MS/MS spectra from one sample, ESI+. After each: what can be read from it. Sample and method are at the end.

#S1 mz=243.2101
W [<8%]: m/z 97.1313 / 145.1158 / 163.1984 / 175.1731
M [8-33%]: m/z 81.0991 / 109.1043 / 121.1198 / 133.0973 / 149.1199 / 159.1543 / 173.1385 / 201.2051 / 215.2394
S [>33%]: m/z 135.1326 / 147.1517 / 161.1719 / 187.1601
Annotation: Ion formula C18H27+; adduct and structure open. This scan alone may not settle the call. Much of the strong signal is not assigned to this ion. It comes off at 28.6 min.

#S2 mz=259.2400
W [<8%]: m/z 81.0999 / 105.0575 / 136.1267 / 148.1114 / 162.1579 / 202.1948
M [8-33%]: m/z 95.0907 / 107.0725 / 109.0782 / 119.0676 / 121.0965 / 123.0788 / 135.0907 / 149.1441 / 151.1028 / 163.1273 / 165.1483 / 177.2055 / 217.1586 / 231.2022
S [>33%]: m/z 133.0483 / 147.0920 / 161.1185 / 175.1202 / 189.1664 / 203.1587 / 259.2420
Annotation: Not annotated. It comes off at 28.7 min.

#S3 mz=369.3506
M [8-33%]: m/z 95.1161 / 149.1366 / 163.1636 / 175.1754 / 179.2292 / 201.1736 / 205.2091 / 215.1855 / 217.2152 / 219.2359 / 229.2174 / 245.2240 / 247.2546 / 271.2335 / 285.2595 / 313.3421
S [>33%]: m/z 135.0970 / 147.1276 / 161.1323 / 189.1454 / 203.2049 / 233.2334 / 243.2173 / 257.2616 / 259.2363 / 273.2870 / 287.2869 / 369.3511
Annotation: Ion formula C27H45+; adduct and structure open. This scan alone may not settle the call. Much of the strong signal is not assigned to this ion. It comes off at 28.7 min.

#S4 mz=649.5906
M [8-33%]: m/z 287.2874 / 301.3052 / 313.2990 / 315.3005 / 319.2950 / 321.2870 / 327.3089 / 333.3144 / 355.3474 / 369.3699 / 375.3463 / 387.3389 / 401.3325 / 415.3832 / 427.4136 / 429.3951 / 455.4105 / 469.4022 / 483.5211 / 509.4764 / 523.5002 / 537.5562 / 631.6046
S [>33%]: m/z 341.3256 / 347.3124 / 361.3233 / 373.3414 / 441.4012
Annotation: Tentative composition C45H77O2+. This scan alone may not settle the call. Much of the strong signal is not assigned to this ion. It comes off at 28.7 min.

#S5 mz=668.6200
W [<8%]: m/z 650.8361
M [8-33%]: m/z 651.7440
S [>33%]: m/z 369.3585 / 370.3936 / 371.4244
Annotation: Tentative composition C41H82NO5+. This scan alone may not settle the call. It comes off at 28.7 min.

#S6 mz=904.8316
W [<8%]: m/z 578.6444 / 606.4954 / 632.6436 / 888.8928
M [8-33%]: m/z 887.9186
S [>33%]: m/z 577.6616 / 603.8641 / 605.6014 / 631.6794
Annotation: Tentative composition C57H110NO6+. Much of the strong signal is not assigned to this ion. It comes off at 28.8 min.

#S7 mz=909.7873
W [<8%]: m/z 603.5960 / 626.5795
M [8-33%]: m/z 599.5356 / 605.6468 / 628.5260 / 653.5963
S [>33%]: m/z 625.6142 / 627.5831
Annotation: Ion formula C57H106NaO6+; adduct and structure open. This scan alone may not settle the call. It comes off at 28.8 min.

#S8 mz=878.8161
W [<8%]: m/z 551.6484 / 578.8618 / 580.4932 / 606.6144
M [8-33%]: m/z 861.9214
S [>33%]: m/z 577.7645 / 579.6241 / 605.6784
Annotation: Tentative composition C55H108NO6+. It comes off at 28.8 min.

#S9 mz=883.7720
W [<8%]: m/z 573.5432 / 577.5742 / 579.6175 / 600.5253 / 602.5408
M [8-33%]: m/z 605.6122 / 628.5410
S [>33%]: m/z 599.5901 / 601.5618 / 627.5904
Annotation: Ion formula C55H104NaO6+; adduct and structure open. This scan alone may not settle the call. It comes off at 28.8 min.

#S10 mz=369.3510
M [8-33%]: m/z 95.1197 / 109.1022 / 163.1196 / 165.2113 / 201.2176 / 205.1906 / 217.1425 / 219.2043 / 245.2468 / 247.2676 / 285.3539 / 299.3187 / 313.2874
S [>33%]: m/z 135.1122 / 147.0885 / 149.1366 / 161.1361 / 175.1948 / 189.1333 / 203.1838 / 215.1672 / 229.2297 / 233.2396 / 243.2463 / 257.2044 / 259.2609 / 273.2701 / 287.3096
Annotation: Ion formula C27H45+; adduct and structure open. This scan alone may not settle the call. Much of the strong signal is not assigned to this ion. It comes off at 28.8 min.

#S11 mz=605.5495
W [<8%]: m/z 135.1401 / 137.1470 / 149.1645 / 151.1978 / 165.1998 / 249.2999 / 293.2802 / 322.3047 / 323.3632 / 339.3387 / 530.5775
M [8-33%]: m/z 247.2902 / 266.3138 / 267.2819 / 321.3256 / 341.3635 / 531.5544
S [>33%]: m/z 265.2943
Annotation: Ion formula C39H73O4+; adduct and structure open. This scan alone may not settle the call. It comes off at 28.8 min.

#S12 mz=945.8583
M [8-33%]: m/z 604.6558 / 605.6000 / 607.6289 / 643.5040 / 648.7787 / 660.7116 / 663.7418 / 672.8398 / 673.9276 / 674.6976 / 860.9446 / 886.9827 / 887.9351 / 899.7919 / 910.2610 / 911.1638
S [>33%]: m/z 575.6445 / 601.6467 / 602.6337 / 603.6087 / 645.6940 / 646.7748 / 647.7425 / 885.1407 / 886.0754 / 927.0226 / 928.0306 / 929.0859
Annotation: Tentative composition C59H113N2O6+. This ion alone may not settle the call. It comes off at 28.9 min.

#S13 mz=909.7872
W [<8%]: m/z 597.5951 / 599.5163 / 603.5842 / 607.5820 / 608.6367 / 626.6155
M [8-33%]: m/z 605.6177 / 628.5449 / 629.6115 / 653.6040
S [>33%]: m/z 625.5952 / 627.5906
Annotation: Ion C57H106NaO6+, likely [M+Na]+ of C57H106O6; structure open. Class: Glycerolipids. This scan alone may not settle the call. Confidence 0.89. It comes off at 29.0 min.
Peak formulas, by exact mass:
- 607.5820 = C43H75O+
- 627.5906 = C39H79O5+

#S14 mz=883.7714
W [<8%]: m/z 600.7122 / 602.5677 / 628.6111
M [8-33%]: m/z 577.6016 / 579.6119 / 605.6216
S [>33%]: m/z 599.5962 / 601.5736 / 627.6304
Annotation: Ion C55H104NaO6+, likely [M+Na]+ of C55H104O6; structure open. Class: Glycerolipids. This scan alone may not settle the call. Confidence 0.92. It comes off at 29.0 min.
Peak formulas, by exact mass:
- 599.5962 = C38H79O4+
- 605.6216 = C41H81O2+
- 627.6304 = C40H83O4+

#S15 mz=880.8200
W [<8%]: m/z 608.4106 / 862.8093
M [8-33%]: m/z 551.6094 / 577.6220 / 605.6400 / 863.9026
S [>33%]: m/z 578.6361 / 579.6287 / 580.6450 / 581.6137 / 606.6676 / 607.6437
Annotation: Tentative composition C55H108NO6+. What was isolated is the M+2 isotope of that ion. It comes off at 29.0 min.

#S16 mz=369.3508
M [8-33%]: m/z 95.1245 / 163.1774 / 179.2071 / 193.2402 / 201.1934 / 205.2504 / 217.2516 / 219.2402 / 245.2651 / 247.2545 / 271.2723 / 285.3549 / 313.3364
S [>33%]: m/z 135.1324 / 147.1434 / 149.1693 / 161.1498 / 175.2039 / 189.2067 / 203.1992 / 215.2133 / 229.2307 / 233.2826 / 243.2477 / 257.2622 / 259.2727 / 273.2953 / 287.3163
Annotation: Ion formula C27H45+; adduct and structure open. This scan alone may not settle the call. Much of the strong signal is not assigned to this ion. It comes off at 29.0 min.

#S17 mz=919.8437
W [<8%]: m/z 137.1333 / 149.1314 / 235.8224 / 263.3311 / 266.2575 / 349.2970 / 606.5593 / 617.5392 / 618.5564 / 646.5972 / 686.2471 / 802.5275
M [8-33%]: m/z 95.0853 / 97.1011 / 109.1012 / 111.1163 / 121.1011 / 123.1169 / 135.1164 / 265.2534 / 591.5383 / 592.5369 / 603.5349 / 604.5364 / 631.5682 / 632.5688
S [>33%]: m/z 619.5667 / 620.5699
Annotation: Tentative composition C57H111N2O6+. This ion alone may not settle the call. Confidence 0.69. It comes off at 29.0 min.
Peak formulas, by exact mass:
- 95.0853 = C7H11+
- 97.1011 = C7H13+
- 109.1012 = C8H13+
- 111.1163 = C8H15+
- 121.1011 = C9H13+
- 123.1169 = C9H15+
- 135.1164 = C10H15+
- 137.1333 = C10H17+
- 265.2534 = C18H33O+
- 603.5349 = C39H71O4+
- 619.5667 = C40H75O4+
- 631.5682 = C41H75O4+
- 646.5972 = C38H80NO6+

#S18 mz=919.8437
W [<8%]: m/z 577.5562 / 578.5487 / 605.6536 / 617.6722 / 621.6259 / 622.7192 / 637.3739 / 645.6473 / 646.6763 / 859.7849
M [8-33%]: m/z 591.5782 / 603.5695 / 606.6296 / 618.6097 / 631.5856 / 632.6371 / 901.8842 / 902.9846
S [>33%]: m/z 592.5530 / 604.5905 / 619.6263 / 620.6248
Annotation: Tentative composition C57H111N2O6+. This ion alone may not settle the call. It comes off at 29.0 min.

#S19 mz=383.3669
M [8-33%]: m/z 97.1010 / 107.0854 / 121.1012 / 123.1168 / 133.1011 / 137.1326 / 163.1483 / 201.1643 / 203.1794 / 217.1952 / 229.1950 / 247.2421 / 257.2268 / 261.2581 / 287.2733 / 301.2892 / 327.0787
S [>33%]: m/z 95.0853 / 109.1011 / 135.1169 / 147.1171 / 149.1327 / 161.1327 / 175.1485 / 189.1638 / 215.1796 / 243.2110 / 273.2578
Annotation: Ranked ion formulas (unconfirmed): C28H47+ (96% of fragment height). Under C28H47+: main product ions: 301.2892 C22H37+, 287.2733 C21H35+, 273.2578 C20H33+, 261.2581 C19H33+, 257.2268 C19H29+, 247.2421 C18H31+, 243.2110 C18H27+, 229.1950 C17H25+, 217.1952 C16H25+, 215.1796 C16H23+, 203.1794 C15H23+, 201.1643 C15H21+, 189.1638 C14H21+, 175.1485 C13H19+, 163.1483 C12H19+, 161.1327 C12H17+, 149.1327 C11H17+, 147.1171 C11H15+, 137.1326 C10H17+, 135.1169 C10H15+, 133.1011 C10H13+, 123.1168 C9H15+, 121.1012 C9H13+, 109.1011 C8H13+, 107.0854 C8H11+, 97.1010 C7H13+, 95.0853 C7H11+. It comes off at 29.0 min.

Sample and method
Instrument: LTQ Velos ETD
Study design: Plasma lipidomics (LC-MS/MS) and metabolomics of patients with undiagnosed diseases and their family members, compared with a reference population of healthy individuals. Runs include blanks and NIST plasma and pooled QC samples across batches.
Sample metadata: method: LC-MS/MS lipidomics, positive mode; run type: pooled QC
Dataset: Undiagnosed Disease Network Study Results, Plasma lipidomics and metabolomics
